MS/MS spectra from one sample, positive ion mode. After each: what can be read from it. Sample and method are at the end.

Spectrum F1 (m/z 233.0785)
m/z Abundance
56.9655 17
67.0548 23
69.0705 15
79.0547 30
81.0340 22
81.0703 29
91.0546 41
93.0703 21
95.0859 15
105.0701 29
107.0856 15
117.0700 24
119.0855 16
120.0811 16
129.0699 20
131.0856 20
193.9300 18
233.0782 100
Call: Low-mass fragments fit 131.0856 C10H11+, 119.0855 C9H11+, 117.0700 C9H9+, 107.0856 C8H11+, 105.0701 C8H9+, 95.0859 C7H11+, 93.0703 C7H9+, 91.0546 C7H7+, 81.0703 C6H9+, 81.0340 C5H5O+, 79.0547 C6H7+, 69.0705 C5H9+, 67.0548 C5H7+. Commonly read as 91.0546 (benzyl or tropylium), though other structures fit. No formula scored well. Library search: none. It comes off at 2.4 min.

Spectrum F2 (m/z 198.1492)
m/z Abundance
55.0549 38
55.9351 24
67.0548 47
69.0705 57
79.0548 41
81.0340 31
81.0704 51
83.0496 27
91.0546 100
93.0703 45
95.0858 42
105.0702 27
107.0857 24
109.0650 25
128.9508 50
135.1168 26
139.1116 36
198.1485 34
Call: Tentative composition C11H20NO2+. (p = 0.88). It comes off at 2.4 min.
Assigned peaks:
m/z 55.0549 C4H7+ (loss of C7H13NO2)
m/z 67.0548 C5H7+ (loss of C6H13NO2)
m/z 69.0705 C5H9+ (loss of C6H11NO2)
m/z 79.0548 C6H7+ (loss of C5H13NO2)
m/z 81.0340 C5H5O+ (loss of C6H15NO)
m/z 81.0704 C6H9+ (loss of C5H11NO2)
m/z 83.0496 C5H7O+ (loss of C6H13NO)
m/z 91.0546 C7H7+ (loss of C4H13NO2)
m/z 93.0703 C7H9+ (loss of C4H11NO2)
m/z 95.0858 C7H11+ (loss of C4H9NO2)
m/z 105.0702 C8H9+ (loss of C3H11NO2)
m/z 107.0857 C8H11+ (loss of C3H9NO2)
m/z 109.0650 C7H9O+ (loss of C4H11NO)
m/z 135.1168 C10H15+ (loss of CH5NO2)
m/z 139.1116 C9H15O+ (loss of C2H5NO)
m/z 198.1485 C11H20NO2+ precursor

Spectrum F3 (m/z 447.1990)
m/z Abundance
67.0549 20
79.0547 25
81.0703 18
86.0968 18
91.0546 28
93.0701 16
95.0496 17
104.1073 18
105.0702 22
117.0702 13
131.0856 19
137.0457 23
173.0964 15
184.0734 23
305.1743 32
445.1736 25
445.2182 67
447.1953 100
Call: Low-mass fragments fit 131.0856 C10H11+, 117.0702 C9H9+, 105.0702 C8H9+, 104.1073 C5H14NO+, 95.0496 C6H7O+, 93.0701 C7H9+, 91.0546 C7H7+, 86.0968 C5H12N+, 81.0703 C6H9+, 79.0547 C6H7+, 67.0549 C5H7+. Commonly read as 104.1073 (choline), 91.0546 (benzyl or tropylium), though other structures fit. No formula scored well. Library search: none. It comes off at 2.4 min.

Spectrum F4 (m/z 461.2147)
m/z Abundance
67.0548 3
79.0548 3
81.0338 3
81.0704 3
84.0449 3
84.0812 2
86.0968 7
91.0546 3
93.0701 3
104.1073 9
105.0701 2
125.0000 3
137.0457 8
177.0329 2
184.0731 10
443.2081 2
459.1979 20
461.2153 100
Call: Low-mass fragments fit 105.0701 C8H9+, 104.1073 C5H14NO+, 93.0701 C7H9+, 91.0546 C7H7+, 86.0968 C5H12N+, 84.0812 C5H10N+, 84.0449 C4H6NO+, 81.0704 C6H9+, 81.0338 C5H5O+, 79.0548 C6H7+, 67.0548 C5H7+. Commonly read as 104.1073 (choline), 91.0546 (benzyl or tropylium), 84.0449 (glutamate or glutamine fragment), though other structures fit. No formula scored well. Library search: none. It comes off at 2.4 min.

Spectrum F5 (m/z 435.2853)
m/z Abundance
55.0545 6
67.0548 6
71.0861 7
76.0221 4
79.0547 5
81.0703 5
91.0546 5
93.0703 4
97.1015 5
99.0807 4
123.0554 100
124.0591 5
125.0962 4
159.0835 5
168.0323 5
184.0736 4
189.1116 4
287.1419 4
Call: Low-mass fragments fit 97.1015 C7H13+, 81.0703 C6H9+, 79.0547 C6H7+, 71.0861 C5H11+, 67.0548 C5H7+, 55.0545 C4H7+. No formula scored well. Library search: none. It comes off at 2.4 min.

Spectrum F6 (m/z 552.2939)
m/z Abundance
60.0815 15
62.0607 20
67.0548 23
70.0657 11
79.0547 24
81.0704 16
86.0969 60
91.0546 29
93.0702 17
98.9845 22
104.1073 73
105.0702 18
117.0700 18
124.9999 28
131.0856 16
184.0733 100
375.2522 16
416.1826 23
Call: Low-mass fragments fit 131.0856 C10H11+, 117.0700 C9H9+, 105.0702 C8H9+, 104.1073 C5H14NO+, 93.0702 C7H9+, 91.0546 C7H7+, 86.0969 C5H12N+, 81.0704 C6H9+, 79.0547 C6H7+, 70.0657 C4H8N+, 67.0548 C5H7+, 62.0607 C2H8NO+, 60.0815 C3H10N+. Commonly read as 104.1073 (choline), 91.0546 (benzyl or tropylium), though other structures fit. No formula scored well. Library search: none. It comes off at 2.4 min.

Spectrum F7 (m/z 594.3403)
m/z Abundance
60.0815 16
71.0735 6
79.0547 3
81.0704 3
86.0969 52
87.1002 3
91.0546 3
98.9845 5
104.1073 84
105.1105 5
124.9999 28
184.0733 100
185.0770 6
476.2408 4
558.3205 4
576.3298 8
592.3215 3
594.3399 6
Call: Tentative formulas, best first: C28H53NO10P+ (score 0.85, explains 88%); C33H49NNaO7+ (score 0.09, explains 88%). Top candidate: [M+H]+ of C28H52NO10P. Assuming C28H53NO10P+: main product ions: 576.3298 C28H51NO9P+, 476.2408 C22H39NO8P+, 124.9999 C2H6O4P+, 104.1073 C5H14NO+, 98.9845 H4O4P+, 86.0969 C5H12N+, 60.0815 C3H10N+. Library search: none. It comes off at 2.4 min.

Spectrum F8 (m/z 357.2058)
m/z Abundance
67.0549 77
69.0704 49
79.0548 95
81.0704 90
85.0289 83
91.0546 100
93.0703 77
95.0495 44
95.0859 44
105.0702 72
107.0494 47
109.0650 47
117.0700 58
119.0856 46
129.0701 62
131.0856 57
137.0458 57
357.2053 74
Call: Low-mass fragments fit 131.0856 C10H11+, 129.0701 C10H9+, 119.0856 C9H11+, 117.0700 C9H9+, 105.0702 C8H9+, 95.0859 C7H11+, 95.0495 C6H7O+, 93.0703 C7H9+, 91.0546 C7H7+, 85.0289 C4H5O2+, 81.0704 C6H9+, 79.0548 C6H7+, 69.0704 C5H9+, 67.0549 C5H7+. Commonly read as 91.0546 (benzyl or tropylium), though other structures fit. No formula scored well. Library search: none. It comes off at 2.4 min.

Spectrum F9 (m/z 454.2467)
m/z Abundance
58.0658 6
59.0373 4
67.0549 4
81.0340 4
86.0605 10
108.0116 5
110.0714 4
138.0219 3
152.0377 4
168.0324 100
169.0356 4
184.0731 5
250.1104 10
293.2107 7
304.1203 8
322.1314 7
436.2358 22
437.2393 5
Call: Low-mass fragments fit 86.0605 C4H8NO+, 58.0658 C3H8N+. Tentative formulas, best first: C20H40NO8S+ (score 0.49, explains 87%). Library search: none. It comes off at 2.4 min.

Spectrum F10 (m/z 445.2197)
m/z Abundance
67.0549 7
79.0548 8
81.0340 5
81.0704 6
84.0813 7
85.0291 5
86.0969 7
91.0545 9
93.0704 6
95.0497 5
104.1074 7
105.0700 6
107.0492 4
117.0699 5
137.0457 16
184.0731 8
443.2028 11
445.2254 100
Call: Low-mass fragments fit 117.0699 C9H9+, 105.0700 C8H9+, 104.1074 C5H14NO+, 95.0497 C6H7O+, 93.0704 C7H9+, 91.0545 C7H7+, 86.0969 C5H12N+, 85.0291 C4H5O2+, 84.0813 C5H10N+, 81.0704 C6H9+, 81.0340 C5H5O+, 79.0548 C6H7+, 67.0549 C5H7+. Commonly read as 104.1074 (choline), 91.0545 (benzyl or tropylium), 84.0813 (lysine or pipecolate immonium), though other structures fit. No formula scored well. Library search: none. It comes off at 2.4 min.

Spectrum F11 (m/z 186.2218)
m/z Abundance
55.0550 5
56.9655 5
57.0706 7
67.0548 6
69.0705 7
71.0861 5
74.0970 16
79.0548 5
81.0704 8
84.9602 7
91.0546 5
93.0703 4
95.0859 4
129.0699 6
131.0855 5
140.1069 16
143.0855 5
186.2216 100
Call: Tentative composition C12H28N+. This scan alone may not settle the call. It comes off at 2.5 min.

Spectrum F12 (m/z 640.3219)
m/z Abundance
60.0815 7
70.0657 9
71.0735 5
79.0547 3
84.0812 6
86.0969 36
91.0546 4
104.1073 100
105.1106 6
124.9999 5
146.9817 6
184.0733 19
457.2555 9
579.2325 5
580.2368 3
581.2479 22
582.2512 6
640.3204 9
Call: Tentative composition C30H52NNaO10P+. Class: Glycerophospholipids. This ion alone may not settle the call. (p = 0.68). It comes off at 2.5 min.
Assigned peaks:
m/z 60.0815 C3H10N+
m/z 70.0657 C4H8N+
m/z 84.0812 C5H10N+
m/z 86.0969 C5H12N+
m/z 91.0546 C7H7+
m/z 104.1073 C5H14NO+
m/z 146.9817 C2H5NaO4P+
m/z 581.2479 C27H43NaO10P+ (loss of C3H9N)
m/z 640.3204 C30H52NNaO10P+ precursor

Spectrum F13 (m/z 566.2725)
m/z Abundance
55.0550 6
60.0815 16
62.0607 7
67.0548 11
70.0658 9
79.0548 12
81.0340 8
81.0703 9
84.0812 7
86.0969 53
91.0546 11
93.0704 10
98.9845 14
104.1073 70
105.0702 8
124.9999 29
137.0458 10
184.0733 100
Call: Tentative composition C25H45NO11P+. (p = 0.62). It comes off at 2.5 min.
Structure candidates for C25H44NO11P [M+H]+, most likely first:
27% 2-(prostaglandin G2)-glycero-3-phosphoethanolamine, CCCCCC(C=CC1C2CC(OO2)C1CC=CCCCC(=O)OC(CO)COP(=O)(O)OCCN)OO
73% none of these
Assigned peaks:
m/z 55.0550 C4H7+
m/z 60.0815 C3H10N+
m/z 62.0607 C2H8NO+
m/z 67.0548 C5H7+
m/z 70.0658 C4H8N+
m/z 79.0548 C6H7+
m/z 81.0340 C5H5O+
m/z 81.0703 C6H9+
m/z 84.0812 C5H10N+
m/z 86.0969 C5H12N+
m/z 91.0546 C7H7+
m/z 93.0704 C7H9+
m/z 98.9845 H4O4P+
m/z 104.1073 C5H14NO+
m/z 105.0702 C8H9+
m/z 124.9999 C2H6O4P+
m/z 137.0458 C4H9O5+

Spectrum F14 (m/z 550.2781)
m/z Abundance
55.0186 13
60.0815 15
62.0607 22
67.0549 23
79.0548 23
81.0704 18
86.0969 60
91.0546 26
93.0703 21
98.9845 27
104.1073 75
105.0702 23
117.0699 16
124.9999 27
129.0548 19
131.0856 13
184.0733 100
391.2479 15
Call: Low-mass fragments fit 131.0856 C10H11+, 117.0699 C9H9+, 105.0702 C8H9+, 104.1073 C5H14NO+, 93.0703 C7H9+, 91.0546 C7H7+, 86.0969 C5H12N+, 81.0704 C6H9+, 79.0548 C6H7+, 67.0549 C5H7+, 62.0607 C2H8NO+, 60.0815 C3H10N+, 55.0186 C3H3O+. Commonly read as 104.1073 (choline), 91.0546 (benzyl or tropylium), though other structures fit. Tentative formulas, best first: C25H45NO10P+ (score 0.34, explains 100%). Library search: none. It comes off at 2.5 min.

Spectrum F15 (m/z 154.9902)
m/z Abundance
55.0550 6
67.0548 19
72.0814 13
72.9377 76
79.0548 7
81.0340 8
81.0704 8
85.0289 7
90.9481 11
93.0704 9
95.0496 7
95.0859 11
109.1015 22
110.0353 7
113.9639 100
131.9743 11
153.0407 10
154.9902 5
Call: Probably not a sample metabolite as such: iron adduct ion, FeC4H7N2O+. (p = 0.94). It comes off at 2.5 min.

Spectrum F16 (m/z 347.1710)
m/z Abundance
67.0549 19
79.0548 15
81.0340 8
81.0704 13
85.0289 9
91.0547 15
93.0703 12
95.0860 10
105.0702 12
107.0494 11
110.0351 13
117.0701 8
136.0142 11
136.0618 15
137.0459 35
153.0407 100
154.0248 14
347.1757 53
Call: Low-mass fragments fit 117.0701 C9H9+, 110.0351 C4H4N3O+, 107.0494 C7H7O+, 105.0702 C8H9+, 95.0860 C7H11+, 93.0703 C7H9+, 91.0547 C7H7+, 85.0289 C4H5O2+, 81.0704 C6H9+, 81.0340 C5H5O+, 79.0548 C6H7+, 67.0549 C5H7+. Tentative formulas, best first: C17H23N4O4+ (score 0.43, explains 95%). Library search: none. It comes off at 2.5 min.

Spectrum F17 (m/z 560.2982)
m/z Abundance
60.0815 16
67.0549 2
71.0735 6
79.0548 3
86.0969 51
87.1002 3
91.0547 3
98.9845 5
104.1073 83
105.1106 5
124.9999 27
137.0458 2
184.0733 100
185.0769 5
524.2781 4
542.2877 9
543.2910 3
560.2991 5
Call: Tentative formulas, best first: C27H47NO9P+ (score 0.85, explains 85%). Top candidate: [M+H]+ of C27H46NO9P. Assuming C27H47NO9P+: fragments: 542.2877 C27H45NO8P+, 524.2781 C27H43NO7P+, 124.9999 C2H6O4P+, 104.1073 C5H14NO+, 98.9845 H4O4P+, 86.0969 C5H12N+, 60.0815 C3H10N+. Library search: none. It comes off at 2.5 min.

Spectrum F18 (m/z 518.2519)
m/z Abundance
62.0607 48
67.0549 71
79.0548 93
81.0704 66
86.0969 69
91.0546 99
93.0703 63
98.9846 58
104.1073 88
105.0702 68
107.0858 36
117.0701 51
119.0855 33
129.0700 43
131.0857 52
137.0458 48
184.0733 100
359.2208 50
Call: Low-mass fragments fit 131.0857 C10H11+, 129.0700 C10H9+, 119.0855 C9H11+, 117.0701 C9H9+, 107.0858 C8H11+, 105.0702 C8H9+, 104.1073 C5H14NO+, 93.0703 C7H9+, 91.0546 C7H7+, 86.0969 C5H12N+, 81.0704 C6H9+, 79.0548 C6H7+, 67.0549 C5H7+, 62.0607 C2H8NO+. Commonly read as 104.1073 (choline), 91.0546 (benzyl or tropylium), though other structures fit. Tentative formulas, best first: C24H41NO9P+ (score 0.25, explains 95%). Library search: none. It comes off at 2.5 min.

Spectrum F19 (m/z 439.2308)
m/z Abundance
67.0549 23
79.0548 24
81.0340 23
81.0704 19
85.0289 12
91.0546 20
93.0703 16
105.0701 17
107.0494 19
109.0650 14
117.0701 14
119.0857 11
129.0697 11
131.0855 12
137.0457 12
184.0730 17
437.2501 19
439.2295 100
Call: Low-mass fragments fit 131.0855 C10H11+, 129.0697 C10H9+, 119.0857 C9H11+, 117.0701 C9H9+, 105.0701 C8H9+, 93.0703 C7H9+, 91.0546 C7H7+, 85.0289 C4H5O2+, 81.0704 C6H9+, 81.0340 C5H5O+, 79.0548 C6H7+, 67.0549 C5H7+. Commonly read as 91.0546 (benzyl or tropylium), though other structures fit. No formula scored well. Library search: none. It comes off at 2.5 min.

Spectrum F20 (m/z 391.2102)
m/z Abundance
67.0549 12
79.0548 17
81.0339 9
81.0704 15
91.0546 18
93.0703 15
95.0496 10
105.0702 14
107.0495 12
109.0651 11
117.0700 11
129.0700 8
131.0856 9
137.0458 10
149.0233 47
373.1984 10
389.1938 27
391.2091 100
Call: Low-mass fragments fit 131.0856 C10H11+, 129.0700 C10H9+, 117.0700 C9H9+, 109.0651 C7H9O+, 107.0495 C7H7O+, 105.0702 C8H9+, 95.0496 C6H7O+, 93.0703 C7H9+, 91.0546 C7H7+, 81.0704 C6H9+, 81.0339 C5H5O+, 79.0548 C6H7+, 67.0549 C5H7+. Commonly read as 91.0546 (benzyl or tropylium), though other structures fit. No formula scored well. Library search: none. It comes off at 2.5 min.

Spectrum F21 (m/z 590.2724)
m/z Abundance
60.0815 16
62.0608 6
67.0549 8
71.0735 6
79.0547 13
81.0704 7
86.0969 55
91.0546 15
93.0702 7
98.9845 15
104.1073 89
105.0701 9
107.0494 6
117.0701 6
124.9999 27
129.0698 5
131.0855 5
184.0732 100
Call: Low-mass fragments fit 117.0701 C9H9+, 107.0494 C7H7O+, 105.0701 C8H9+, 104.1073 C5H14NO+, 93.0702 C7H9+, 91.0546 C7H7+, 86.0969 C5H12N+, 81.0704 C6H9+, 79.0547 C6H7+, 67.0549 C5H7+, 62.0608 C2H8NO+, 60.0815 C3H10N+. Commonly read as 104.1073 (choline), though other structures fit. Tentative formulas, best first: C27H45NO11P+ (score 0.20, explains 100%). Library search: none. It comes off at 2.5 min.

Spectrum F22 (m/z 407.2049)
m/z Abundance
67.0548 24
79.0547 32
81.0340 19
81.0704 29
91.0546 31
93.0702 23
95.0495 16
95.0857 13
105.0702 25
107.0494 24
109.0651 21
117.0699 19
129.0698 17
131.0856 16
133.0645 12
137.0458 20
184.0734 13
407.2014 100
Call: Low-mass fragments fit 131.0856 C10H11+, 129.0698 C10H9+, 117.0699 C9H9+, 109.0651 C7H9O+, 105.0702 C8H9+, 95.0857 C7H11+, 95.0495 C6H7O+, 93.0702 C7H9+, 91.0546 C7H7+, 81.0704 C6H9+, 81.0340 C5H5O+, 79.0547 C6H7+, 67.0548 C5H7+. Commonly read as 91.0546 (benzyl or tropylium), though other structures fit. No formula scored well. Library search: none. It comes off at 2.5 min.

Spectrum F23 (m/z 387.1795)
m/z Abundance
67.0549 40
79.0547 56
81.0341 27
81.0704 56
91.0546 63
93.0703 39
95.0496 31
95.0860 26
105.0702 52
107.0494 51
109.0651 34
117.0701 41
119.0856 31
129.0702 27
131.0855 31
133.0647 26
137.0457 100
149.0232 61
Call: Tentative composition C22H27O6+. May be an in-source fragment. (p = 0.51). It comes off at 2.5 min.
Assigned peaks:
m/z 67.0549 C5H7+
m/z 79.0547 C6H7+
m/z 81.0341 C5H5O+
m/z 81.0704 C6H9+
m/z 91.0546 C7H7+
m/z 93.0703 C7H9+
m/z 95.0496 C6H7O+
m/z 95.0860 C7H11+
m/z 105.0702 C8H9+
m/z 107.0494 C7H7O+
m/z 109.0651 C7H9O+
m/z 117.0701 C9H9+
m/z 119.0856 C9H11+
m/z 129.0702 C10H9+
m/z 131.0855 C10H11+
m/z 133.0647 C9H9O+
m/z 137.0457 C4H9O5+
m/z 149.0232 C8H5O3+

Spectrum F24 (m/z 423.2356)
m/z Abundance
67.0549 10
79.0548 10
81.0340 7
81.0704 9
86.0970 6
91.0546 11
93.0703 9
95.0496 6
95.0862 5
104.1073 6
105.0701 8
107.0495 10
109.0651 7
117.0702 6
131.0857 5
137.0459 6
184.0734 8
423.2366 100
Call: Low-mass fragments fit 131.0857 C10H11+, 117.0702 C9H9+, 109.0651 C7H9O+, 107.0495 C7H7O+, 105.0701 C8H9+, 104.1073 C5H14NO+, 95.0862 C7H11+, 95.0496 C6H7O+, 93.0703 C7H9+, 91.0546 C7H7+, 86.0970 C5H12N+, 81.0704 C6H9+, 81.0340 C5H5O+, 79.0548 C6H7+, 67.0549 C5H7+. Commonly read as 104.1073 (choline), 91.0546 (benzyl or tropylium), though other structures fit. No formula scored well. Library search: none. It comes off at 2.5 min.

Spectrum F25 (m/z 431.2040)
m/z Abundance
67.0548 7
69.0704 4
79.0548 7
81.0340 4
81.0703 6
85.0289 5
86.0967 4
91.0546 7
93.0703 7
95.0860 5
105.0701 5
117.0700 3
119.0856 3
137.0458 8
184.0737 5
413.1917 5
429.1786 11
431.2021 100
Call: Low-mass fragments fit 119.0856 C9H11+, 117.0700 C9H9+, 105.0701 C8H9+, 95.0860 C7H11+, 93.0703 C7H9+, 91.0546 C7H7+, 86.0967 C5H12N+, 85.0289 C4H5O2+, 81.0703 C6H9+, 81.0340 C5H5O+, 79.0548 C6H7+, 69.0704 C5H9+, 67.0548 C5H7+. Commonly read as 91.0546 (benzyl or tropylium), though other structures fit. No formula scored well. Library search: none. It comes off at 2.5 min.

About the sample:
Sample origin: Mus musculus
Instrument: Q Exactive
Sample metadata: material: heart slices; latitude and longitude as deposited: 35.19 N, 97.44 W; extract: methanol-water (1:1); method: C8 column, positive mode, Q Exactive
Study: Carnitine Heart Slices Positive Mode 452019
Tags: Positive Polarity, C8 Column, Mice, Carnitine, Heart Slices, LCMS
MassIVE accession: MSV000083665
